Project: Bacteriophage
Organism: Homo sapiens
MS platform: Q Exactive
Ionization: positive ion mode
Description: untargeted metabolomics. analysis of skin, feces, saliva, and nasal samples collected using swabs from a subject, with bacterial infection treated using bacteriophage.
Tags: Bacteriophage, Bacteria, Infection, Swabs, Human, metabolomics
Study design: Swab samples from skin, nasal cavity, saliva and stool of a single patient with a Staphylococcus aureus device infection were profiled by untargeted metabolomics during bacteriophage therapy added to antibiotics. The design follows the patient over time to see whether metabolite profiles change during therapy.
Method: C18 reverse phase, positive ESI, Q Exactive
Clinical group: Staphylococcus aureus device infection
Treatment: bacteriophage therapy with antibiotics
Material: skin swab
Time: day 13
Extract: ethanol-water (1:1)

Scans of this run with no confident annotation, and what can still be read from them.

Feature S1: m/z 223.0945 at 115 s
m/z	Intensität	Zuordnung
93.0702	8	C7H9+
95.0491	9	C6H7O+
99.0443	25	C5H7O2+
107.0855	8	C8H11+
109.0649	7	C7H9O+
121.0645	8	C8H9O+
123.0806	13	C8H11O+
135.0809	11	C9H11O+ (loss of CH5NaO3)
137.0959	7	C9H13O+ (loss of CH3NaO3)
163.0748	9	C10H11O2+ (loss of H5NaO2)
165.0909	13	C10H13O2+ (loss of H3NaO2)
205.0846	12	C10H14NaO3+ (loss of H2O)
205.1228	8
223.0946	100	precursor
Result: Ion C10H16NaO4+, likely [M+Na]+ of C10H16O4; structure open. This scan alone may not settle the call. Confidence 0.70.

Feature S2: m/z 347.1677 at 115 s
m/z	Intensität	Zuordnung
53.9982	6
123.0441	14	C7H7O2+
134.1224	7
151.0393	7	C8H7O3+
153.0548	21	C8H9O3+
185.0817	48	C9H13O4+
195.0297	13
347.1682	100	precursor
Result: Tentative composition C14H28NaO8+. Another ion of the same compound would help confirm this. Confidence 0.89.

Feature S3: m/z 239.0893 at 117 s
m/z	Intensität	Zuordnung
71.0493	3	C4H7O+
89.0599	7	C4H9O2+
95.0493	5	C6H7O+
99.0441	5	C5H7O2+
123.0439	3	C7H7O2+
125.0599	3	C7H9O2+
137.0589	3	C8H9O2+
140.0467	3	C7H8O3+•
161.0605	3	C10H9O2+ (loss of H7NaO3)
163.0755	3	C10H11O2+ (loss of H5NaO3)
179.1068	6
181.0497	4
221.1158	13
239.0894	100	precursor
Result: Ion C10H16NaO5+, likely [M+Na]+ of C10H16O5; structure open. This scan alone may not settle the call. Confidence 0.86.

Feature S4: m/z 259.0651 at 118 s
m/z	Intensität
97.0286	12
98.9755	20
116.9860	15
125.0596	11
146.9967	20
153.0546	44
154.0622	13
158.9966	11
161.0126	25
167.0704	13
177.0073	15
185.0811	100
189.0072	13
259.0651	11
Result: Low-mass fragments fit 167.0704 C9H11O3+, 153.0546 C8H9O3+, 125.0596 C7H9O2+, 97.0286 C5H5O2+.

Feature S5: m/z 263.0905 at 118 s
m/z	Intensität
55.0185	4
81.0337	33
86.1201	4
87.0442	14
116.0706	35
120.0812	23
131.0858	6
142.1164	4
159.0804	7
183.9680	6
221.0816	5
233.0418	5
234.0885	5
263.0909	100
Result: Low-mass fragments fit 131.0858 C10H11+, 120.0812 C8H10N+, 116.0706 C5H10NO2+, 87.0442 C4H7O2+, 81.0337 C5H5O+.

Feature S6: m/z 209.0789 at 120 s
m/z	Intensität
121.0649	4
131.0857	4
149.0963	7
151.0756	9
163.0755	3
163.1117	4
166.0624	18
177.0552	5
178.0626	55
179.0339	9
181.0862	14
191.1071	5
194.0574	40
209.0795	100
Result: Low-mass fragments fit 121.0649 C8H9O+.

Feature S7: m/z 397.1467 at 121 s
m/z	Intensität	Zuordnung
185.0421	4	C6H10NaO5+
219.0634	1	C10H12NaO4+
234.0865	13	C11H15NaO4+•
235.0944	14	C11H16NaO4+
366.1273	1
367.1349	1
397.1472	100	precursor
Result: [M+Na]+ of C17H26O9; a weak lead is Dihydrosyringin, COc1cc(CCCO)cc(OC)c1OC1OC(CO)C(O)C(O)C1O or something close to it. Class: Organooxygen compounds. Confidence 0.54.
Structure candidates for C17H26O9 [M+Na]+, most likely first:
- 54% Dihydrosyringin, COc1cc(CCCO)cc(OC)c1OC1OC(CO)C(O)C(O)C1O
- 46% none of these

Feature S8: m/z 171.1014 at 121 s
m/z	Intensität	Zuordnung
56.9653	15
71.0495	42	C4H7O+
81.0701	11	C6H9+ (loss of C3H6O3)
89.0709	15
95.0492	12	C6H7O+ (loss of C3H8O2)
97.1013	13	C7H13+ (loss of C2H2O3)
107.0856	42	C8H11+ (loss of CH2O2 + H2O)
111.0441	31	C6H7O2+ (loss of C3H8O)
125.0962	52	C8H13O+ (loss of CH2O2)
139.0390	48
143.1067	100	C8H15O2+ (loss of CO)
148.9772	11
153.0913	37	C9H13O2+ (loss of H2O)
171.1015	26	precursor
Result: Ion C9H15O3+, likely [M+H]+ of C9H14O3; structure open. Confidence 0.86.
Structure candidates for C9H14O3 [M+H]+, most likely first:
- 12% 3-butyl-5-hydroxy-5-methylfuran-2-one, CCCCC1=CC(C)(O)OC1=O
- 4% 4-butyl-3-hydroxy-2-methyl-2H-furan-5-one, CCCCC1=C(O)C(C)OC1=O
- 4% 5-pentanoyloxolan-2-one, CCCCC(=O)C1CCC(=O)O1
- 80% none of these

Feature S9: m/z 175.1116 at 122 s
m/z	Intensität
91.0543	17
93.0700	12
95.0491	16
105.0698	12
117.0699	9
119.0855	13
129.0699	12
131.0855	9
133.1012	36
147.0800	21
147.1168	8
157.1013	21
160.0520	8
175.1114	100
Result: Precursor loses H2O to 157.1013, C2H4 to 147.0800, C2H2O to 133.1012, C2H6O to 129.0699. Low-mass fragments fit 157.1013 C12H13+, 147.1168 C11H15+, 133.1012 C10H13+, 131.0855 C10H11+, 129.0699 C10H9+, 119.0855 C9H11+, 117.0699 C9H9+, 105.0698 C8H9+, 95.0491 C6H7O+, 93.0700 C7H9+, 91.0543 C7H7+.

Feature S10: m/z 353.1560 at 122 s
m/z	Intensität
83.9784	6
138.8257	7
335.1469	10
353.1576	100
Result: Tentative composition C16H26NaO7+. This scan alone may not settle the call.

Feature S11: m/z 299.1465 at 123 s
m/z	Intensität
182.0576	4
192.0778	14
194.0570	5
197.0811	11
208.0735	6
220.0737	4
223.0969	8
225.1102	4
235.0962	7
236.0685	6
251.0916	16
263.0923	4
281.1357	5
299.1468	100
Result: Tentative composition C13H24NaO6+. This scan alone may not settle the call.

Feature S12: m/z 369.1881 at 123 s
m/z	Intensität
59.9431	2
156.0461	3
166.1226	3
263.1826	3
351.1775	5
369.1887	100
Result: Tentative composition C17H30NaO7+. This scan alone may not settle the call.

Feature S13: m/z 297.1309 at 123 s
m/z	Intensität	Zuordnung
65.9520	1
92.9230	1
123.0420	2	C5H8NaO2+
133.8419	2
136.0955	1
155.0316	13	C5H8NaO4+
165.0890	4	C8H14NaO2+
167.0698	2	C9H11O3+
181.0838	5	C8H14NaO3+
195.7752	2
237.1098	2	C11H18NaO4+ (loss of C2H4O2)
239.0895	3	C10H16NaO5+ (loss of C3H6O)
279.1200	5	C13H20NaO5+ (loss of H2O)
297.1311	100	precursor
Result: Tentative composition C13H22NaO6+. Confidence 0.87.

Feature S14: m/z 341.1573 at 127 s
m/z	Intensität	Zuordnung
68.0657	4
87.0442	28	C4H7O2+
89.0598	65	C4H9O2+
103.0390	100	C4H7O3+
109.0651	4	C7H9O+
131.0701	12	C6H11O3+
133.0859	37	C6H13O3+
147.0649	9	C6H11O4+
176.9381	4
202.8787	4
251.1281	5	C14H19O4+ (loss of CH7NaO3)
341.1567	90	precursor
Result: Tentative composition C15H26NaO7+. Another ion of the same compound would help confirm this. Confidence 0.74.

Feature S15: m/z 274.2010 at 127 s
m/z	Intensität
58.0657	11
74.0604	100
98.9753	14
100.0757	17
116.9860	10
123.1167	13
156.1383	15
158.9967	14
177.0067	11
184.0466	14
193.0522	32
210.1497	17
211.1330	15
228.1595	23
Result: Precursor loses C2H6O to 228.1595. Low-mass fragments fit 156.1383 C9H18NO+, 123.1167 C9H15+, 100.0757 C5H10NO+, 74.0604 C3H8NO+.

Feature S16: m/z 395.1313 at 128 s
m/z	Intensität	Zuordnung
62.9827	3
164.8052	5
223.8459	5
232.0710	21	C11H13NaO4+•
233.0784	17	C11H14NaO4+
301.3046	4
392.8503	5
395.1292	100	precursor
Result: Ion C17H24NaO9+, likely [M+Na]+ of C17H24O9; structure open. Confidence 0.89.
Structure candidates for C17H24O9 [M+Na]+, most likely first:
- 12% COc1cc(C=CCO)cc(CO)c1OC1OC(CO)C(O)C(O)C1O
- 3% COc1cc(C=CCO)c(OC)c(OC2OC(CO)C(O)C(O)C2O)c1
- 85% none of these

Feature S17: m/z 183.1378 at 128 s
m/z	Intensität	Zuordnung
71.0495	30	C4H7O+
73.0652	17	C4H9O+
81.0701	14	C6H9+
93.0701	14	C7H9+ (loss of C4H10O2)
97.0649	36	C6H9O+ (loss of C5H10O)
99.0442	26	C5H7O2+ (loss of C6H12)
99.0805	27	C6H11O+ (loss of C5H8O)
105.0700	28	C8H9+ (loss of C3H10O2)
123.0805	19	C8H11O+ (loss of C3H8O)
133.0649	34
137.0598	100
161.0649	35
165.0913	20
183.1380	34	precursor
Result: Ion C11H19O2+, likely [M+H]+ of C11H18O2; structure open. Confidence 0.81.

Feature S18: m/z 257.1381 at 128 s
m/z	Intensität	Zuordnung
57.0341	7	C3H5O+
75.0444	3
105.0700	18	C8H9+
133.0649	70	C9H9O+
137.0598	100	C8H9O2+
163.0753	6	C10H11O2+ (loss of C3H10O3)
165.0912	38	C10H13O2+ (loss of C3H8O3)
175.0757	6	C11H11O2+ (loss of C2H10O3)
181.0854	3
183.1015	6	C10H15O3+ (loss of C3H6O2)
203.1069	3
221.1174	4	C13H17O3+ (loss of 2 H2O)
239.1285	4	C13H19O4+ (loss of H2O)
257.1371	8	precursor
Result: [M+H]+ of C13H20O5; best candidate, uncertain: 2-[4-(3-Hydroxypropyl)-2-methoxyphenoxy]-1,3-propanediol, COc1cc(CCCO)ccc1OC(CO)CO. Confidence 0.65.
Structure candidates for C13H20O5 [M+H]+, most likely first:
- 65% 2-[4-(3-Hydroxypropyl)-2-methoxyphenoxy]-1,3-propanediol, COc1cc(CCCO)ccc1OC(CO)CO
- 35% none of these

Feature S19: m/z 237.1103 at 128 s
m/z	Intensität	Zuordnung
71.0495	2	C4H7O+
95.0494	2	C6H7O+
97.0645	3	C6H9O+
99.0442	12	C5H7O2+
109.0648	7	C7H9O+
135.0439	3	C8H7O2+
149.0960	5	C10H13O+ (loss of CH5NaO3)
159.0802	5	C11H11O+ (loss of H7NaO3)
173.0961	3
177.0913	9	C11H13O2+ (loss of H5NaO2)
191.1066	5
219.1018	10
219.1382	2
237.1098	100	precursor
Result: Tentative composition C11H18NaO4+. Another ion of the same compound would help confirm this. Confidence 0.55.

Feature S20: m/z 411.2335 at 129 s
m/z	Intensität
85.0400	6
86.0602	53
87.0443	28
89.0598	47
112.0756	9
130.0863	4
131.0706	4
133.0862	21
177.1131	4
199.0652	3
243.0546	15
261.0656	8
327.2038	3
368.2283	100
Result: Precursor loses HNCO to 368.2283. Tentative formulas, best first: C17H35N2O9+, score 0.54. Under C17H35N2O9+: main product ions: 368.2283 C16H34NO8+, 177.1131 C8H17O4+, 133.0862 C6H13O3+, 112.0756 C6H10NO+, 89.0598 C4H9O2+, 87.0443 C4H7O2+, 86.0602 C4H8NO+, 85.0400 C3H5N2O+.

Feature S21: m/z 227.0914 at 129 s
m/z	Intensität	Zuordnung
55.0184	4	C3H3O+
73.0287	39	C3H5O2+
95.0492	4
123.0442	10	C7H7O2+
140.0468	44	C7H8O3+•
155.0704	81	C8H11O3+ (loss of C3H4O2)
167.0704	5	C9H11O3+ (loss of C2H4O2)
171.0654	2
173.0808	4	C8H13O4+ (loss of C3H2O)
179.0697	3
181.0497	100	C9H9O4+ (loss of C2H6O)
209.0809	26	C11H13O4+ (loss of H2O)
227.0915	20	precursor
Result: Likely COc1cc(C(=O)CCO)cc(OC)c1O (C11H14O5, [M+H]+). Confidence 0.73.
Structure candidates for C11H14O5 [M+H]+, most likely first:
- 73% COc1cc(C(=O)CCO)cc(OC)c1O
- 27% none of these

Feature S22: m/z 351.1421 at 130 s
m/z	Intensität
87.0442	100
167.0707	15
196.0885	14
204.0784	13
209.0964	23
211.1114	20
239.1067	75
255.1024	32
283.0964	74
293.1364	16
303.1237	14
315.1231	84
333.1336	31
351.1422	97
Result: Low-mass fragments fit 167.0707 C9H11O3+, 87.0442 C4H7O2+.

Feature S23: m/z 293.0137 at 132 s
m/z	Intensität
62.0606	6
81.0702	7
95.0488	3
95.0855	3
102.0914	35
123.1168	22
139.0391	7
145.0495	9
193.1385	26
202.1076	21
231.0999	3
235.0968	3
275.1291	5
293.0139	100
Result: Ion formula C9H10N4NaO2S2+; adduct and structure open. Another ion of the same compound would help confirm this.

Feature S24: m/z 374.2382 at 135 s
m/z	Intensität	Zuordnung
50.0145	5
87.0442	100	C4H7O2+
87.9380	6
89.0597	13	C4H9O2+
123.0440	8	C7H7O2+
131.0703	27	C6H11O3+
219.1223	13
221.9018	7
290.6816	6
Result: Tentative composition C15H36NO9+. Confidence 0.66.
Structure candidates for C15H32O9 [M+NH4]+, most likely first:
- 41% COC(O)COCCOCCOCCOCCOCCOCCO
- 59% none of these

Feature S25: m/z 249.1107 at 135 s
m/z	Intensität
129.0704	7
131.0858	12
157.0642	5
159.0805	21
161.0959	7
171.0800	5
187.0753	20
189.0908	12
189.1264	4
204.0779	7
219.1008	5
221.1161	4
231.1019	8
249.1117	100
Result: Precursor loses CO to 221.1161, CH2O to 219.1008, C2H4O2 to 189.0908. Low-mass fragments fit 131.0858 C10H11+, 129.0704 C10H9+.

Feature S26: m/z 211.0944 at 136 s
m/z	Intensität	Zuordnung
93.0699	11	C7H9+
95.0493	11	C6H7O+
99.0442	25	C5H7O2+
109.0648	11	C7H9O+
123.0805	11	C8H11O+ (loss of CH5NaO3)
133.1016	12
147.0805	11
151.0756	11	C9H11O2+ (loss of H5NaO2)
151.1120	12
165.0912	13
167.0705	10
193.0839	100	C9H14NaO3+ (loss of H2O)
193.1217	17
211.0948	69	precursor
Result: Ion C9H16NaO4+, likely [M+Na]+ of C9H16O4; structure open. Confidence 0.76.
Structure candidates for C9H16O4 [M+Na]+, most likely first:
- 31% Azelaic acid, O=C(O)CCCCCCCC(=O)O
- 5% Eucommiol, OCCC1C(CO)=C(CO)CC1O
- 64% none of these

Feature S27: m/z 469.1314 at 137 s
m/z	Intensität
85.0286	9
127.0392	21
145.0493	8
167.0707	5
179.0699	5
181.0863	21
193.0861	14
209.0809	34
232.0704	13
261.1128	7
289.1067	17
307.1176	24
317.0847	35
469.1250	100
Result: Low-mass fragments fit 167.0707 C9H11O3+, 145.0493 C6H9O4+, 127.0392 C6H7O3+, 85.0286 C4H5O2+. Tentative formulas, best first: C19H26NaO12+, score 0.36.

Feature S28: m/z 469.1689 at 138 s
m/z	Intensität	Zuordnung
85.0286	9	C4H5O2+
113.0210	7	C3H6NaO3+
127.0394	14	C6H7O3+
181.0859	16	C10H13O3+
185.0417	13	C6H10NaO5+
193.0862	9	C11H13O3+
201.0367	6	C6H10NaO6+
209.0809	22	C11H13O4+
232.0710	36	C11H13NaO4+•
259.0792	8	C9H16NaO7+
289.1063	13
307.1174	20	C16H19O6+
317.0845	36	C11H18NaO9+
469.1689	100	precursor
Result: [M+Na]+ of C20H30O11; a weak lead is COc1cc(C=CCO)cc(OC)c1OC(CO)COC1OC(CO)C(O)C(O)C1O or something close to it. Confidence 0.57.
Structure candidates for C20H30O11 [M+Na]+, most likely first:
- 57% COc1cc(C=CCO)cc(OC)c1OC(CO)COC1OC(CO)C(O)C(O)C1O
- 43% none of these

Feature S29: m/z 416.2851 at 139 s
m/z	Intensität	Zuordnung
87.0443	4
89.0598	100	C4H9O2+
131.0705	2
133.0860	77	C6H13O3+
177.1122	27	C8H17O4+
221.1390	4	C10H21O5+
283.1753	4
327.2017	3
371.2279	38	C16H35O9+ (loss of C2H7N)
416.2851	9	precursor
Result: Ion C18H42NO9+, likely [M+NH4]+ of C18H38O9; structure open. Confidence 0.84.
Structure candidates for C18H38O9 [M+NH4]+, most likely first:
- 41% 3,6,9,12,15,18,21,24-octaoxahexacosan-1-ol, CCOCCOCCOCCOCCOCCOCCOCCOCCO
- 59% none of these
